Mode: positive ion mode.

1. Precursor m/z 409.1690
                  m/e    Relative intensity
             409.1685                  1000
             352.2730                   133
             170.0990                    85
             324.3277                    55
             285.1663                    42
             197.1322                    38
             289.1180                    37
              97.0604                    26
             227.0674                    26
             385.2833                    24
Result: No formula scored well. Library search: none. Retention time: 2.5 min.

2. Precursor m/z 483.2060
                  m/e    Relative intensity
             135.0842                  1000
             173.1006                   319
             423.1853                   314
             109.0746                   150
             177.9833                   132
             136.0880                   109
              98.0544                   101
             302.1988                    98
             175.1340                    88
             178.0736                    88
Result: Precursor loses C2H4O2 to 423.1853. No formula scored well. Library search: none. Retention time: 2.6 min.

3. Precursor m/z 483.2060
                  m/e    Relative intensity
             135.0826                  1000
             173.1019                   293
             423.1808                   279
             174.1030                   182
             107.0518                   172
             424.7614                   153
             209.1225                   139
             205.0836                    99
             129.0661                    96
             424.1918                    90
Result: Fragments with one fitting formula: 174.1030 C10H12N3+, 129.0661 C5H9N2O2+. No formula scored well. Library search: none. Retention time: 2.6 min.

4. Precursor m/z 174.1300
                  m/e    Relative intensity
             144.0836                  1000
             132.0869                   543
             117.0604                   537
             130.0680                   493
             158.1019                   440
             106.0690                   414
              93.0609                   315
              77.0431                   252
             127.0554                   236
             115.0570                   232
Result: Precursor loses C3H9N to 115.0570. No formula scored well. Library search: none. Retention time: 2.6 min.

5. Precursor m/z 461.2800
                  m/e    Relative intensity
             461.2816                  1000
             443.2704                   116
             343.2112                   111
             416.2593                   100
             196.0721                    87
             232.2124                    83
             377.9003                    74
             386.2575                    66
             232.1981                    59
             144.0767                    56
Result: Precursor loses H2O to 443.2704, CH3NO to 416.2593. No formula scored well. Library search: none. Retention time: 2.7 min.

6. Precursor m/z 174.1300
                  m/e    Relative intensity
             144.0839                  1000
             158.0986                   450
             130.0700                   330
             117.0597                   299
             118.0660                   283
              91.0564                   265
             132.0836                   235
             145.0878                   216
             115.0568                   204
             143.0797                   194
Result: Precursor loses C3H6 to 132.0836, C4H8 to 118.0660, C3H9N to 115.0568. Fragments with one fitting formula: 118.0660 C8H8N+. No formula scored well. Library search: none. Retention time: 2.7 min.

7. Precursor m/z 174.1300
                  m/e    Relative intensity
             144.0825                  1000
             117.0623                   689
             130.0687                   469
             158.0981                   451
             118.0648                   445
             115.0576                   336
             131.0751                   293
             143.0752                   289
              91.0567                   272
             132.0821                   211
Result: Tentative composition C12H16N+. This scan alone may not settle the call. Some main peaks are unassigned, so the spectrum may be mixed. Retention time: 2.7 min.

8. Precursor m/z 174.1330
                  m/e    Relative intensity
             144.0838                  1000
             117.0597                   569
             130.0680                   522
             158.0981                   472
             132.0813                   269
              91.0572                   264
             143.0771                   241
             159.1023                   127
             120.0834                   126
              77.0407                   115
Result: Tentative composition C9H20NS+. The call may need more than this one scan. Retention time: 2.7 min.

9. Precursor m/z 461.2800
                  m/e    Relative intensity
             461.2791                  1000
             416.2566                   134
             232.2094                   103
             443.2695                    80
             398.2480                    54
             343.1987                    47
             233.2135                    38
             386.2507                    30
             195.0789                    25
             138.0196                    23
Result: Precursor loses H2O to 443.2695, CH3NO to 416.2566. No formula scored well. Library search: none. Retention time: 2.7 min.

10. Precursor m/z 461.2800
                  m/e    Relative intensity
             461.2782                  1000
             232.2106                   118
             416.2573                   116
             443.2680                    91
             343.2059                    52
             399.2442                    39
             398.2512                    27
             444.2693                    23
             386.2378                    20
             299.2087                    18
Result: Precursor loses H2O to 443.2680, CH3NO to 416.2573. No formula scored well. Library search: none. Retention time: 2.8 min.

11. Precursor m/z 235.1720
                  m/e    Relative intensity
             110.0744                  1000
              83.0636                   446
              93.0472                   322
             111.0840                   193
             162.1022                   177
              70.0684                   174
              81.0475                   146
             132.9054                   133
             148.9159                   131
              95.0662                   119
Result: Tentative composition C15H23O2+. Possibly formed in the source. Some main peaks are unassigned, so the spectrum may be mixed. Retention time: 2.8 min.

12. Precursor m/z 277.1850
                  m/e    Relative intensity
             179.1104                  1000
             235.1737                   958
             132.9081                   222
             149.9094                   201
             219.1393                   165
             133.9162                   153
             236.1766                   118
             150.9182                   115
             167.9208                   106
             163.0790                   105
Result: Precursor loses C2H2O to 235.1737. No formula scored well. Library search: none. Retention time: 2.8 min.

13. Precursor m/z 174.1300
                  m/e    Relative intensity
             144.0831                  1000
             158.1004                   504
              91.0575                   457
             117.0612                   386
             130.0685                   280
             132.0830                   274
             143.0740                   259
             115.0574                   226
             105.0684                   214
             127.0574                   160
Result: Tentative composition C12H16N+. This scan alone may not settle the call. Some main peaks are unassigned, so the spectrum may be mixed. Retention time: 2.8 min.

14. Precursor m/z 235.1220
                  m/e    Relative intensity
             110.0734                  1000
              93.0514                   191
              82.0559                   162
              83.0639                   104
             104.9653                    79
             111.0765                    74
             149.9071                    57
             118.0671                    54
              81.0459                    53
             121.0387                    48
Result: Likely Cyclo(his-pro), O=C1C(Cc2cnc[nH]2)N=C(O)C2CCCN12 (C11H14N4O2, [M+H]+). Likely class: Carboxylic acids and derivatives. This scan alone may not settle the call. Retention time: 2.8 min.
Ranked candidates for C11H14N4O2 [M+H]+: Cyclo(his-pro), O=C1C(Cc2cnc[nH]2)N=C(O)C2CCCN12: 74%; something else: 26%
Peaks: m/z 81.0459 C4H5N2+

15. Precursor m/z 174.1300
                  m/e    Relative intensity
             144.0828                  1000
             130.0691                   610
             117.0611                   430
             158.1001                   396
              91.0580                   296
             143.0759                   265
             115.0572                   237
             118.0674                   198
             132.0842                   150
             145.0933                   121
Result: Tentative composition C12H16N+. This scan alone may not settle the call. Some main peaks are unassigned, so the spectrum may be mixed. Retention time: 2.8 min.

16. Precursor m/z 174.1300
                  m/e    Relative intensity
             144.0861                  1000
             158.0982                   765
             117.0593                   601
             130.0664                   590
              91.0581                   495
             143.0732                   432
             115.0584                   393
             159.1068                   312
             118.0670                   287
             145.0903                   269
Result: Tentative composition C12H16N+. This scan alone may not settle the call. Some main peaks are unassigned, so the spectrum may be mixed. Retention time: 2.8 min.

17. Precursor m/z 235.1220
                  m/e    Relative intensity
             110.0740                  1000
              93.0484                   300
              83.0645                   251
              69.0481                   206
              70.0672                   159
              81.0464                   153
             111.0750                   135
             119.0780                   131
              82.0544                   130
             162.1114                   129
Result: Composition C11H15N4O2+; not identified further. This scan alone may not settle the call. Some main peaks are unassigned, so the spectrum may be mixed. Retention time: 2.8 min.

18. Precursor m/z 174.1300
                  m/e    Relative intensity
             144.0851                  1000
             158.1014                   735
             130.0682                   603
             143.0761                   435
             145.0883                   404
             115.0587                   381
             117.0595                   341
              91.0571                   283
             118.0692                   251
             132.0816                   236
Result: Tentative composition C12H16N+. This scan alone may not settle the call. Some main peaks are unassigned, so the spectrum may be mixed. Retention time: 2.8 min.

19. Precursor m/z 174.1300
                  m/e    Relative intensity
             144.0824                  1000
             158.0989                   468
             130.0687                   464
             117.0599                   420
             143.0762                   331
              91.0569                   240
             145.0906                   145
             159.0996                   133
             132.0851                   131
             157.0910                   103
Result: Tentative composition C12H16N+. This scan alone may not settle the call. Some main peaks are unassigned, so the spectrum may be mixed. Retention time: 2.8 min.

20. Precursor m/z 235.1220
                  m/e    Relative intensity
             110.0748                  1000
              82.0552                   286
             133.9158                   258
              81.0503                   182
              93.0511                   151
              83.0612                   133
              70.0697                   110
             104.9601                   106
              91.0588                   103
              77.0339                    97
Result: Composition C11H15N4O2+; not identified further. This scan alone may not settle the call. Some main peaks are unassigned, so the spectrum may be mixed. Retention time: 2.8 min.

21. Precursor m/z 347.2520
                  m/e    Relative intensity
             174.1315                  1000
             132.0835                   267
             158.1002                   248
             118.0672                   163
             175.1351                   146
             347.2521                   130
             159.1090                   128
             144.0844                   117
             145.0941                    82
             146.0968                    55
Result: Possibly a dimer of the ion at 174.1315. Fragments with one fitting formula: 146.0968 C10H12N+. No formula scored well. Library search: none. Retention time: 2.9 min.

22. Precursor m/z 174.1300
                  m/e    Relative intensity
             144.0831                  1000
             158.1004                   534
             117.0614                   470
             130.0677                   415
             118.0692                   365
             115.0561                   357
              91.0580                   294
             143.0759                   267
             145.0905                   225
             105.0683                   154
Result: Tentative composition C12H16N+. This scan alone may not settle the call. Some main peaks are unassigned, so the spectrum may be mixed. Retention time: 2.9 min.

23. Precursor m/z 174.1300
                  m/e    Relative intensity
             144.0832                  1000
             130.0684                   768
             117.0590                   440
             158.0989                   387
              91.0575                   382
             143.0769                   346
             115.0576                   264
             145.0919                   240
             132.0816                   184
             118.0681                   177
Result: Tentative composition C12H16N+. This scan alone may not settle the call. Some main peaks are unassigned, so the spectrum may be mixed. Retention time: 2.9 min.

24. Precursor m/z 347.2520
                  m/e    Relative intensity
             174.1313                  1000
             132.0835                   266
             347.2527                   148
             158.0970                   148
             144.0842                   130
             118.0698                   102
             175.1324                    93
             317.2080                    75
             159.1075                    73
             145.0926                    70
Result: Possibly a dimer of the ion at 174.1313. Fragments with one fitting formula: 158.0970 C11H12N+. No formula scored well. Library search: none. Retention time: 2.9 min.

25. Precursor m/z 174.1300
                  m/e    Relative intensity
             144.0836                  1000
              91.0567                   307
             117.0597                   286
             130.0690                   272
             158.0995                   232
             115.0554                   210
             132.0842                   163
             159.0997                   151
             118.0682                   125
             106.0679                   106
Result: Tentative composition C12H16N+. This scan alone may not settle the call. Some main peaks are unassigned, so the spectrum may be mixed. Retention time: 2.9 min.

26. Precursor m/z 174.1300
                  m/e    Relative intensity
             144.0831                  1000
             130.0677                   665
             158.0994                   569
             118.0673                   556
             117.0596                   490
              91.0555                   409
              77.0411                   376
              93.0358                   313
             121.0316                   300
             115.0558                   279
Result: Tentative composition C12H16N+. This scan alone may not settle the call. Some main peaks are unassigned, so the spectrum may be mixed. Retention time: 2.9 min.

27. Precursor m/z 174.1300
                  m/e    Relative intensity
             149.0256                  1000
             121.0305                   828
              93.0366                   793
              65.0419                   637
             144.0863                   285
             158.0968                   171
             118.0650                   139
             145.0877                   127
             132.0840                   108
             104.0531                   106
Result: Tentative composition C12H16N+. This scan alone may not settle the call. Some main peaks are unassigned, so the spectrum may be mixed. Retention time: 2.9 min.

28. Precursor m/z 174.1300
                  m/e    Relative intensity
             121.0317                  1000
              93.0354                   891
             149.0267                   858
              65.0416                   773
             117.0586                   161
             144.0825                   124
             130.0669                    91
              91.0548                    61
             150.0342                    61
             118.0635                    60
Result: Tentative composition C12H16N+. This scan alone may not settle the call. Some main peaks are unassigned, so the spectrum may be mixed. Retention time: 2.9 min.

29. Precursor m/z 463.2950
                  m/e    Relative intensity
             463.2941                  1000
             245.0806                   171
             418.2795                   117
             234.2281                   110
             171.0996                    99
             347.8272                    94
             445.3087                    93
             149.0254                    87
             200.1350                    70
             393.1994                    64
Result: No formula scored well. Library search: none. Retention time: 3.0 min.

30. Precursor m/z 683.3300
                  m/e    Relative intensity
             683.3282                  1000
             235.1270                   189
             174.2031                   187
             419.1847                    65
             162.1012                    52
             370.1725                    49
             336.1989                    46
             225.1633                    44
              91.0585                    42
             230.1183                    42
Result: No formula scored well. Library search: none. Retention time: 3.0 min.

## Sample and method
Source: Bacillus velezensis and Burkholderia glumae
Acquired on: Xevo G2 Q-Tof
Study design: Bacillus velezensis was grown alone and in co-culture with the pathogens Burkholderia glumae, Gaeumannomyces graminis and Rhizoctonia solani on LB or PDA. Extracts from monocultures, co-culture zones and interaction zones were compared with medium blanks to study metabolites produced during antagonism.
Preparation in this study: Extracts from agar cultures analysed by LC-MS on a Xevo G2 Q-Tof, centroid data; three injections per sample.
Sample: treatment: co-culture with B. glumae; setting: co-culture zone, pathogen side
Data set: Cocultivos B. velezensis contra patogenos B. glumae, G. graminis y R. solani
Accession: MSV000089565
